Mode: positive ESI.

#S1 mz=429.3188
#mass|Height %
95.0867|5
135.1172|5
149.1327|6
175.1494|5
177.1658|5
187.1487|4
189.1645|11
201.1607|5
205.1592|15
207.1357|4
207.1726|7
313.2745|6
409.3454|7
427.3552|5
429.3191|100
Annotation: [M+Na]+ of C22H46O6; a weak lead is Laureth-5, CCCCCCCCCCCCOCCOCCOCCOCCOCCO or something close to it. This ion alone may not settle the call. It comes off at 7.5 min.

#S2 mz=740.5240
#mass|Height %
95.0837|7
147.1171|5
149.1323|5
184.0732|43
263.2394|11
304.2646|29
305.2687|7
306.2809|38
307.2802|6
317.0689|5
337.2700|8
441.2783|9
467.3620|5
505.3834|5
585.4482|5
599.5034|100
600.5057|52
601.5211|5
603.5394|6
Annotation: Neutral losses: C2H8NO4P to 599.5034. Composition C41H75NO8P+; not identified further. Likely class: Glycerophospholipids. This scan alone may not settle the call. It comes off at 7.6 min.

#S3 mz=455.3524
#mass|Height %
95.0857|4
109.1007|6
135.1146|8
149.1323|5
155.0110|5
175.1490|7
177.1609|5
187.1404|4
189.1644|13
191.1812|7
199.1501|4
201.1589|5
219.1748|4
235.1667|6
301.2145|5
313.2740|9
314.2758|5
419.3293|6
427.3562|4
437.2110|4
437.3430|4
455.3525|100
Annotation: Neutral losses: CO to 427.3562, 2 H2O to 419.3293. Composition C30H47O3+; not identified further. It comes off at 7.7 min.

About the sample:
Source given for the study: food metagenome
Mass spectrometer: maXis
Preparation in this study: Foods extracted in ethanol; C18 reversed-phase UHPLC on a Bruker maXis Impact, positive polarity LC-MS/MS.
This injection: method: C18 RP-UHPLC, positive mode, maXis Impact; extract: ethanol; material: food; dose: 10x dilution
Study: FOOD Project - Plate 1
MassIVE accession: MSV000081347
